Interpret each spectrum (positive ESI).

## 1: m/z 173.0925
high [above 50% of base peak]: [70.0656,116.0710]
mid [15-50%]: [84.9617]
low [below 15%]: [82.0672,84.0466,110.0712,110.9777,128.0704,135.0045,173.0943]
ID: Likely Glycyl-L-proline, NCC(=O)N1CCCC1C(=O)O or a close isomer (C7H12N2O3, [M+H]+). Class: Carboxylic acids and derivatives. It comes off at 0.3 min.
Peak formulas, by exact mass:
m/z 70.0656 C4H8N+ (C3H5NO3 lost)
m/z 116.0710 C5H10NO2+ (C2H3NO lost)
m/z 128.0704 C6H10NO2+ (CH3NO lost)
m/z 173.0943 precursor
Candidates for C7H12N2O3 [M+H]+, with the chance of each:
Glycyl-L-proline, NCC(=O)N1CCCC1C(=O)O (86%)
other (14%)

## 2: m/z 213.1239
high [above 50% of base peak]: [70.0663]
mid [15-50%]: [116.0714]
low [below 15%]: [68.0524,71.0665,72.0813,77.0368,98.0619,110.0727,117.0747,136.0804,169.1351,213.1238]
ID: Likely Pro-Pro, O=C(O)C1CCCN1C(=O)C1CCCN1 or a close isomer (C10H16N2O3, [M+H]+). Class: Carboxylic acids and derivatives. It comes off at 0.4 min.
Peak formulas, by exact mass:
m/z 70.0663 C4H8N+ (C6H9NO3 lost)
m/z 72.0813 C4H10N+ (C6H7NO3 lost)
m/z 116.0714 C5H10NO2+ (C5H7NO lost)
m/z 169.1351 C9H17N2O+ (CO2 lost)
m/z 213.1238 precursor
Candidates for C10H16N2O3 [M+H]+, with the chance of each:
Pro-Pro, O=C(O)C1CCCN1C(=O)C1CCCN1 (73%)
other (27%)

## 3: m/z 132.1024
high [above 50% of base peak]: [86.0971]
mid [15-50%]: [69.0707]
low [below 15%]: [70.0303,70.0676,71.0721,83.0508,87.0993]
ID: Tentatively Isoleucine, CCC(C)C(N)C(=O)O or a related isomer (C6H13NO2, [M+H]+). Class: Carboxylic acids and derivatives. It comes off at 0.4 min.
Peak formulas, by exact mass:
m/z 69.0707 C5H9+ (CH5NO2 lost)
m/z 86.0971 C5H12N+ (CH2O2 lost)
Candidates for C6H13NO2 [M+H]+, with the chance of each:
Isoleucine, CCC(C)C(N)C(=O)O (57%)
Leucine, CC(C)CC(N)C(=O)O (7%)
other (36%)

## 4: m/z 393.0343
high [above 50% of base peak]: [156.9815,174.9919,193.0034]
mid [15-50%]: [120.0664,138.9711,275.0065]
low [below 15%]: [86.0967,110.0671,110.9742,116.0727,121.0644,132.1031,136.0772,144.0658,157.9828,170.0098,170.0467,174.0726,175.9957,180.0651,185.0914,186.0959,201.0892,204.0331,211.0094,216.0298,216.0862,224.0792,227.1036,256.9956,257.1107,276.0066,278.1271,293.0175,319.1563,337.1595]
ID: By mass alone: 144.0658 C6H10NO3+, 132.1031 C6H14NO2+, 120.0664 C4H10NO3+, 86.0967 C5H12N+. It comes off at 0.4 min.

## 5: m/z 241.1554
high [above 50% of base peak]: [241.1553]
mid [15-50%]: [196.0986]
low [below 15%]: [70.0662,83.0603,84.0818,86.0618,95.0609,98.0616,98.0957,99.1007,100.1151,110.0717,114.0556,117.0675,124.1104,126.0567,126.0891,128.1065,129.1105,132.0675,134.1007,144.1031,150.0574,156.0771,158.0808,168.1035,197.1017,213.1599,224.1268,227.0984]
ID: Ion formula C12H21N2O3+; adduct and structure open. This scan alone may not settle the call. It comes off at 0.4 min.
Peak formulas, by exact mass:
m/z 70.0662 C4H8N+ (C8H13NO3 lost)
m/z 84.0818 C5H10N+ (C7H11NO3 lost)
m/z 114.0556 C5H8NO2+ (C7H13NO lost)
m/z 144.1031 C7H14NO2+ (C5H7NO lost)
m/z 168.1035 C9H14NO2+ (C3H7NO lost)
m/z 196.0986 C10H14NO3+ (C2H7N lost)
m/z 213.1599 C11H21N2O2+ (CO lost)
m/z 241.1553 precursor

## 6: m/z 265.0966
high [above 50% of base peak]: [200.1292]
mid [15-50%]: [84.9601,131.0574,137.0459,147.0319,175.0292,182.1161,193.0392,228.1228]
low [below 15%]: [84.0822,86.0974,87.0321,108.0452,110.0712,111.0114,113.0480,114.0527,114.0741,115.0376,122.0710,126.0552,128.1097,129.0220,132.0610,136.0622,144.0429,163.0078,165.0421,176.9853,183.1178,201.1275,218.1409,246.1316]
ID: By mass alone: 122.0710 C6H8N3+, 110.0712 C5H8N3+, 108.0452 C6H6NO+, 86.0974 C5H12N+. It comes off at 0.5 min.

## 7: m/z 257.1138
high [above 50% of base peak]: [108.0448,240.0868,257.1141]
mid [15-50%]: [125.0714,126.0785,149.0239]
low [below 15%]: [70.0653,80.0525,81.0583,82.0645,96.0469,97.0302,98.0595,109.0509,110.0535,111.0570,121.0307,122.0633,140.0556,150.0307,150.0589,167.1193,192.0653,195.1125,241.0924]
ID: Tentatively 1-(beta-Ribofuranosyl)-1,4-dihydronicotinamide, NC(=O)C1=CN(C2OC(CO)C(O)C2O)C=CC1 (C11H16N2O5, [M+H]+). It comes off at 0.5 min.
Peak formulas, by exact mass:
m/z 108.0448 C6H6NO+ (C5H11NO4 lost)
m/z 125.0714 C6H9N2O+ (C5H8O4 lost)
m/z 149.0239 C8H5O3+ (C3H12N2O2 lost)
m/z 192.0653 C10H10NO3+ (CH7NO2 lost)
m/z 240.0868 C11H14NO5+ (NH3 lost)
m/z 257.1141 precursor
Candidates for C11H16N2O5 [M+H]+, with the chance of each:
1-(beta-Ribofuranosyl)-1,4-dihydronicotinamide, NC(=O)C1=CN(C2OC(CO)C(O)C2O)C=CC1 (56%)
NC(=O)C1=CN(C2(O)COC(CO)C2O)C=CC1 (3%)
other (41%)

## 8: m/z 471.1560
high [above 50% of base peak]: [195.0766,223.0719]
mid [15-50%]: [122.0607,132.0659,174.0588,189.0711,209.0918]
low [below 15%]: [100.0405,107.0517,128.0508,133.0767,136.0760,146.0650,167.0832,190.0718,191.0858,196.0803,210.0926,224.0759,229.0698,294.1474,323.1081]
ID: Ion C19H27N4O8S+, likely [M+H]+ of C19H26N4O8S; structure open. This scan alone may not settle the call. It comes off at 0.8 min.
Peak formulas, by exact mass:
m/z 100.0405 C4H6NO2+
m/z 122.0607 C7H8NO+
m/z 128.0508 C9H6N+
m/z 132.0659 C5H10NO3+
m/z 133.0767 C8H9N2+
m/z 136.0760 C8H10NO+
m/z 146.0650 C6H12NOS+
m/z 174.0588 C7H12NO2S+
m/z 189.0711 C15H9+
m/z 195.0766 C9H11N2O3+
m/z 209.0918 C10H13N2O3+
m/z 223.0719 C10H11N2O4+
m/z 229.0698 C14H13OS+
m/z 323.1081 C15H19N2O4S+ (C4H8N2O4 lost)

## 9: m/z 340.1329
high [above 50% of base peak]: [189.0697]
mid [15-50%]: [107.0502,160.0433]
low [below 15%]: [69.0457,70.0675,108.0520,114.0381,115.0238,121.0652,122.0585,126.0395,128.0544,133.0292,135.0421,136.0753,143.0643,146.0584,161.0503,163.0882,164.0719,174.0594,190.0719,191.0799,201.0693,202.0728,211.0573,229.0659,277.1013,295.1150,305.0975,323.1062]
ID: Tentatively CC1(C)SC(CNC(=O)C(N)c2ccc(O)cc2)NC1C(=O)O (C15H21N3O4S, [M+H]+). Class: Carboxylic acids and derivatives. It comes off at 1.1 min.
Peak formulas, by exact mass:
m/z 107.0502 C7H7O+
m/z 114.0381 C5H8NS+
m/z 133.0292 C8H5O2+
m/z 136.0753 C8H10NO+
m/z 143.0643 C6H11N2S+ (C9H11NO4 lost)
m/z 160.0433 C6H10NO2S+ (C9H12N2O2 lost)
m/z 163.0882 C9H11N2O+ (C6H11NO3S lost)
m/z 174.0594 C7H12NO2S+ (C8H10N2O2 lost)
m/z 189.0697 C7H13N2O2S+ (C8H9NO2 lost)
m/z 201.0693 C8H13N2O2S+ (C7H9NO2 lost)
m/z 277.1013 C14H17N2O2S+ (CH5NO2 lost)
m/z 305.0975 C15H17N2O3S+ (H2O + NH3 lost)
m/z 323.1062 C15H19N2O4S+ (NH3 lost)
Candidates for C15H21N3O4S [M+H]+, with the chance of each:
CC1(C)SC(CNC(=O)C(N)c2ccc(O)cc2)NC1C(=O)O (63%)
other (37%)

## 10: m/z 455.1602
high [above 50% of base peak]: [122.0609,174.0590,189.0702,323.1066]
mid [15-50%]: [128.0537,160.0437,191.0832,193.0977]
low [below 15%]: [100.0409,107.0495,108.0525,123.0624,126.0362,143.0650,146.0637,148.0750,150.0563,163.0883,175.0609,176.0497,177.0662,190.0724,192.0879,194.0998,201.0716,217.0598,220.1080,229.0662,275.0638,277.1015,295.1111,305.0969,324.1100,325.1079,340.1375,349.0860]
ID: Ion C19H27N4O7S+, likely [M+H]+ of C19H26N4O7S; structure open. Class: Carboxylic acids and derivatives. It comes off at 1.2 min.
Peak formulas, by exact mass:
m/z 107.0495 C7H7O+
m/z 122.0609 C7H8NO+
m/z 128.0537 C6H10NS+
m/z 146.0637 C6H12NOS+
m/z 160.0437 C6H10NO2S+
m/z 174.0590 C7H12NO2S+
m/z 191.0832 C10H11N2O2+
m/z 193.0977 C10H13N2O2+
m/z 220.1080 C11H14N3O2+
m/z 277.1015 C14H17N2O2S+ (C5H10N2O5 lost)
m/z 295.1111 C14H19N2O3S+ (C5H8N2O4 lost)
m/z 305.0969 C15H17N2O3S+ (C4H10N2O4 lost)
m/z 323.1066 C15H19N2O4S+ (C4H8N2O3 lost)
m/z 349.0860 C16H17N2O5S+ (C3H10N2O2 lost)
Candidates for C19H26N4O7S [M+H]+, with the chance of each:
CC(N)C(=O)NC(C(=O)NC(C(=O)O)C1NC(C(=O)O)C(C)(C)S1)c1ccc(O)cc1 (in silico) (10%)
other (90%)

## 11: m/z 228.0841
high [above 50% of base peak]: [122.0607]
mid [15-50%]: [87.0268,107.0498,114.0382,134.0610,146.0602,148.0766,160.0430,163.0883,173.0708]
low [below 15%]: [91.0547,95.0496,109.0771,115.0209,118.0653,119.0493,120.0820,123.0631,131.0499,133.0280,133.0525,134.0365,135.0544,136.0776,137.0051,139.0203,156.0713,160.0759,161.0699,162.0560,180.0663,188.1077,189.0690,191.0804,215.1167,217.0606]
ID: Unassigned. It comes off at 1.2 min.

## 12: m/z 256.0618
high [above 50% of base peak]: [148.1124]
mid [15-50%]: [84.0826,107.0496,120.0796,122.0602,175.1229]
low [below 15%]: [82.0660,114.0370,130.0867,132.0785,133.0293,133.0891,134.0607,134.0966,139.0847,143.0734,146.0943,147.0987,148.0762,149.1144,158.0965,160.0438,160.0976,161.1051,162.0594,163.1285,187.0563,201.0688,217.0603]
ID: By mass alone: 107.0496 C7H7O+. It comes off at 1.3 min.

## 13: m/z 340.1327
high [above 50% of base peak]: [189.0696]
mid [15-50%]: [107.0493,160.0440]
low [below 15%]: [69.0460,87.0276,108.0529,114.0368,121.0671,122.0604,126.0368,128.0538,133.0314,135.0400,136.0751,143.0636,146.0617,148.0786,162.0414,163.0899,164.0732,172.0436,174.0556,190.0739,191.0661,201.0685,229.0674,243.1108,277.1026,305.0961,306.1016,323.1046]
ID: Tentatively CC1(C)SC(CNC(=O)C(N)c2ccc(O)cc2)NC1C(=O)O (C15H21N3O4S, [M+H]+). Class: Carboxylic acids and derivatives. It comes off at 1.6 min.
Peak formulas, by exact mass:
m/z 107.0493 C7H7O+
m/z 114.0368 C5H8NS+
m/z 122.0604 C7H8NO+
m/z 126.0368 C6H8NS+
m/z 133.0314 C5H9O2S+
m/z 143.0636 C6H11N2S+ (C9H11NO4 lost)
m/z 160.0440 C6H10NO2S+ (C9H12N2O2 lost)
m/z 163.0899 C6H15N2OS+ (C9H7NO3 lost)
m/z 174.0556 C10H8NO2+ (C5H14N2O2S lost)
m/z 189.0696 C7H13N2O2S+ (C8H9NO2 lost)
m/z 305.0961 C15H17N2O3S+ (H2O + NH3 lost)
Candidates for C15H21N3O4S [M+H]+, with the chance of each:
CC1(C)SC(CNC(=O)C(N)c2ccc(O)cc2)NC1C(=O)O (62%)
other (38%)

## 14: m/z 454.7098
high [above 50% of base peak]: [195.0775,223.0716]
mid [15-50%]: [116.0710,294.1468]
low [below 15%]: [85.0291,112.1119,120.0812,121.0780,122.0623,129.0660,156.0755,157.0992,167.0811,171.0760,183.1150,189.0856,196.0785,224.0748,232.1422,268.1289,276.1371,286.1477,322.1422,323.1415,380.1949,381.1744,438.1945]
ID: By mass alone: 116.0710 C5H10NO2+, 112.1119 C7H14N+. It comes off at 2.4 min.

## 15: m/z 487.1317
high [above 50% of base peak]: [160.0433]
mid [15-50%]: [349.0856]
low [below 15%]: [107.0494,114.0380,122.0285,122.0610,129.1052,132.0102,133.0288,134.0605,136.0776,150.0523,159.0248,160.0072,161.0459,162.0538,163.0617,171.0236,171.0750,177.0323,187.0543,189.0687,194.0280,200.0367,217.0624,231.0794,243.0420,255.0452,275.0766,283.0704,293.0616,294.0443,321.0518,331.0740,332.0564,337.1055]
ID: Ion formula probably C19H27N4O7S2+. It comes off at 2.6 min.
Peak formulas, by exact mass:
m/z 107.0494 C7H7O+
m/z 114.0380 C5H8NS+
m/z 122.0285 C3H8NO2S+
m/z 122.0610 C7H8NO+
m/z 134.0605 C8H8NO+
m/z 160.0072 C5H6NO3S+
m/z 160.0433 C6H10NO2S+
m/z 217.0624 C11H9N2O3+
m/z 293.0616 C13H13N2O4S+ (C6H14N2O3S lost)
m/z 331.0740 C8H19N4O6S2+ (C11H8O lost)

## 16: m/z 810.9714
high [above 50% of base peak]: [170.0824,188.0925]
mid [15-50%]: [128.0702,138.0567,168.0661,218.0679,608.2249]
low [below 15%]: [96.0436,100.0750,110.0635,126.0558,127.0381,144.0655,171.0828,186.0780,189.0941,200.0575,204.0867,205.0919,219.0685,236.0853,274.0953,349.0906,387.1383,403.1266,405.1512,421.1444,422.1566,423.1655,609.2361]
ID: By mass alone: 170.0824 C8H12NO3+, 126.0558 C6H8NO2+. It comes off at 2.6 min.

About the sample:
Organism or sample type: Acinonyx jubatus
Acquired on: maXis
Treatment: beef-only diet
Extract: 50% methanol
Material: feces
Method: C18 UHPLC, maXis Q-TOF, positive mode
Study: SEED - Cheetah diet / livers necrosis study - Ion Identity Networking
Keywords: cheetah, liver, diet, food, fecal
